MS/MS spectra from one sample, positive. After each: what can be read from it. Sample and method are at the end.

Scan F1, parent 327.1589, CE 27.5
295.1328:10[C19H19O3+ (loss of CH4O)] 174.9922:11 165.0547:45[C9H9O3+ (loss of C11H14O)] 163.0753:52[C10H11O2+ (loss of C10H12O2)] 151.0753:15[C9H11O2+ (loss of C11H12O2)] 137.0597:100[C8H9O2+ (loss of C12H14O2)] 135.0805:13[C9H11O+ (loss of C11H12O3)] 133.0648:35[C9H9O+ (loss of C11H14O3)] 131.0492:24[C9H7O+ (loss of C11H16O3)] 122.0363:10[C7H6O2+•] 105.0702:11[C8H9+] 103.0546:21[C8H7+] 98.9846:100 81.0705:10[C6H9+]
Call: Ion formula C20H23O4+; adduct and structure open.
Possible structures (probability): 0.30 Secoisolariciresinol, COc1cc(CC(CO)C(CO)Cc2ccc(O)c(OC)c2)ccc1O as [M+H-2H2O]+; 0.05 CC=Cc1cc(OC)c2c(c1)C(C)C(c1ccc(O)c(OC)c1)O2 as [M+H]+; 0.65 other

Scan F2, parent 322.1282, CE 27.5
322.1281:100[C16H20NO6+ precursor] 160.0757:95[C10H10NO+ (loss of C6H10O5)] 158.0604:4[C10H8NO+ (loss of C6H12O5)] 144.0808:16[C10H10N+ (loss of C6H10O6)] 143.0729:9 142.0652:34[C10H8N+ (loss of C6H12O6)] 132.0808:8[C9H10N+ (loss of C7H10O6)] 130.0650:5[C9H8N+ (loss of C7H12O6)] 115.0543:4[C9H7+] 97.0289:6[C5H5O2+] 85.0290:12[C4H5O2+] 73.0292:3 69.0343:10[C4H5O+] 61.0292:3
Call: C16H20NO6+; most likely C16H19NO6 as [M+H]+. No structure assigned.

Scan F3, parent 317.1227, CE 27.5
243.0862:24[C11H15O6+ (loss of C3H6O2)] 225.0756:22[C11H13O5+ (loss of C3H8O3)] 207.0652:24[C11H11O4+ (loss of C3H10O4)] 193.0494:25 181.0493:54[C9H9O4+ (loss of C5H12O4)] 165.0544:25[C9H9O3+ (loss of C5H12O5)] 155.0701:100[C8H11O3+ (loss of C6H10O5)] 140.0466:84[C7H8O3+•] 137.0596:23[C8H9O2+ (loss of C6H12O6)] 133.0283:11[C8H5O2+ (loss of C6H16O6)] 123.0441:26[C7H7O2+ (loss of C7H14O6)] 109.0649:12[C7H9O+] 95.0496:18[C6H7O+] 91.0548:12[C7H7+]
Call: Tentative composition C14H21O8+. This spectrum alone may not be enough to confirm it.

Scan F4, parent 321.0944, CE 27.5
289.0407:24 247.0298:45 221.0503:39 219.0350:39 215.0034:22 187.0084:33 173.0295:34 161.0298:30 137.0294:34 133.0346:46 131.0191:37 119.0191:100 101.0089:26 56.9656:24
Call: Not annotated.

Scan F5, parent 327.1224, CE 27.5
327.1225:91[C19H19O5+ precursor] 299.1277:15[C18H19O4+ (loss of CO)] 295.0966:9[C18H15O4+ (loss of CH4O)] 277.0854:12[C18H13O3+ (loss of CH6O2)] 269.0810:12[C16H13O4+ (loss of C3H6O)] 267.1012:18[C17H15O3+ (loss of C2H4O2)] 253.0858:27[C16H13O3+ (loss of C3H6O2)] 240.0777:14[C15H12O3+•] 174.9922:13 165.0548:67[C9H9O3+ (loss of C10H10O2)] 137.0597:31[C8H9O2+ (loss of C11H10O3)] 121.0285:10[C7H5O2+] 111.0444:13[C6H7O2+] 98.9846:100
Call: Tentative composition C19H19O5+.

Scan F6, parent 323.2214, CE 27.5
291.1952:100[C18H27O3+ (loss of CH4O)] 273.1838:47 151.1118:62[C10H15O+ (loss of C9H16O3)] 133.1010:67[C10H13+ (loss of C9H18O4)] 109.1016:44[C8H13+] 105.0701:54[C8H9+] 95.0860:58[C7H11+] 93.0703:66[C7H9+] 91.0547:68[C7H7+] 81.0705:92[C6H9+] 79.0548:53[C6H7+] 69.0706:44[C5H9+] 67.0551:62[C5H7+] 55.0551:46[C4H7+]
Call: A weak lead: FA 18:4;O2 methyl ester, C19H30O4, [M+H]+.

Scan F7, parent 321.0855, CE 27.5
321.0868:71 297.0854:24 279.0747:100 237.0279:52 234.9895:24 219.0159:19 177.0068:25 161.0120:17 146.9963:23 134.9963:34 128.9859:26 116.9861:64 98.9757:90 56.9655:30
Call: Reads as calcium adduct ion (CaC11H21O8+).

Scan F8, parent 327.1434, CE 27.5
174.9921:12 165.0910:17[C10H13O2+ (loss of C6H10O5)] 165.0547:5[C9H9O3+ (loss of C7H14O4)] 147.0803:100[C10H11O+ (loss of C6H12O6)] 137.0597:5[C8H9O2+ (loss of C8H14O5)] 119.0857:30[C9H11+] 117.0701:4[C9H9+] 116.9950:4 107.0493:5[C7H7O+] 98.9846:93 91.0547:18[C7H7+] 85.0290:8[C4H5O2+] 69.0342:5[C4H5O+] 58.0660:4
Call: Tentative composition C16H23O7+.

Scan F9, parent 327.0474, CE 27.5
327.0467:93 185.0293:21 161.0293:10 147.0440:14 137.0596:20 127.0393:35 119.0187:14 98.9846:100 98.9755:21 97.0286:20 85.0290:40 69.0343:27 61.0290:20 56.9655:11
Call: Fragments with one fitting formula: 127.0393 C6H7O3+, 97.0286 C5H5O2+, 85.0290 C4H5O2+.

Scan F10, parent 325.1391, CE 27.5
325.1385:21[C15H21N2O6+ precursor] 307.1287:29[C15H19N2O5+ (loss of H2O)] 191.0814:100[C10H11N2O2+ from *n1c(=O)c(=O)[nH]c2cc(C)c(C)cc21] 175.0864:6[C10H11N2O+ (loss of C5H10O5)] 173.0710:12[C10H9N2O+ (loss of C5H12O5)] 163.0389:35[C9H7O3+ (loss of C6H14N2O3)] 147.0913:7[C9H11N2+ (loss of C6H10O6)] 145.0760:7[C9H9N2+ (loss of C6H12O6)] 135.0441:7[C8H7O2+ (loss of C7H14N2O4)] 118.0652:7[C8H8N+] 99.0446:8[C5H7O2+] 81.0341:20[C5H5O+] 71.0499:5[C4H7O+] 69.0342:17[C4H5O+]
Call: [M+H]+ of C15H20N2O6, probably Quinoxalinedione + 2Methyl +, Cc1cc2[nH]c(=O)c(=O)n(CC(O)C(O)C(O)CO)c2cc1C. Class: Diazanaphthalenes.
Possible structures for C15H20N2O6 [M+H]+ (probability): 0.75 Quinoxalinedione + 2Methyl +, Cc1cc2[nH]c(=O)c(=O)n(CC(O)C(O)C(O)CO)c2cc1C; 0.25 other

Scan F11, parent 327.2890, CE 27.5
298.1194:15 189.0906:12 174.9920:13 151.0752:20 137.0597:20 109.1014:18[C8H13+] 107.0858:16[C8H11+] 105.0702:17[C8H9+] 98.9846:100 95.0860:36[C7H11+] 93.0704:19[C7H9+] 81.0705:37[C6H9+] 69.0706:19[C5H9+] 67.0550:16[C5H7+]
Call: C20H39O3+; most likely C20H38O3 as [M+H]+. No structure assigned.

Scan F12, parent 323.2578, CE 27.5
161.0597:52 135.0441:100[C8H7O2+ (loss of C12H28O)] 133.0648:54[C9H9O+ (loss of C11H26O2)] 131.0492:44[C9H7O+ (loss of C11H28O2)] 123.1169:36[C9H15+] 109.1014:31[C8H13+] 107.0859:30[C8H11+] 105.0702:31[C8H9+] 103.0545:21[C8H7+] 95.0860:50[C7H11+] 93.0703:26[C7H9+] 81.0705:66[C6H9+] 69.0706:38[C5H9+] 55.0550:21[C4H7+]
Call: C20H35O3+; most likely C20H34O3 as [M+H]+. No structure assigned.

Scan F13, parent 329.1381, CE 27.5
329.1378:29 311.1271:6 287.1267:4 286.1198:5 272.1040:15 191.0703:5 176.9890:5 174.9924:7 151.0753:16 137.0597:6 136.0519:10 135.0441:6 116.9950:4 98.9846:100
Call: Tentative composition C19H21O5+. Much of the strong signal is not assigned to this ion.

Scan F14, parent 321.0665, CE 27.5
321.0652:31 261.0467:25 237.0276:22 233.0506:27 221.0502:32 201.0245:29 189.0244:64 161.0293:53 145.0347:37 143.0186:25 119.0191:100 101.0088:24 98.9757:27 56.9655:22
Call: Mass differences fit C2H4O2 to 261.0467, C5H8O4 to 189.0244, C6H8O6 to 145.0347.

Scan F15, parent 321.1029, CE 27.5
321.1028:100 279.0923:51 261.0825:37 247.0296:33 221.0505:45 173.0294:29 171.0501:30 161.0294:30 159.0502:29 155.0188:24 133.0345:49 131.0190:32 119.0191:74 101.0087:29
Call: Mass differences fit C2H2O to 279.0923, C2H4O2 to 261.0825, C6H10O5 to 159.0502.

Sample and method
Organism listed for the study: Cinnamomum camphora
Acquired on: Q Exactive
Dataset: Reference metabolome of Cinnamomum camphora, several tissues, redundant spectra removed
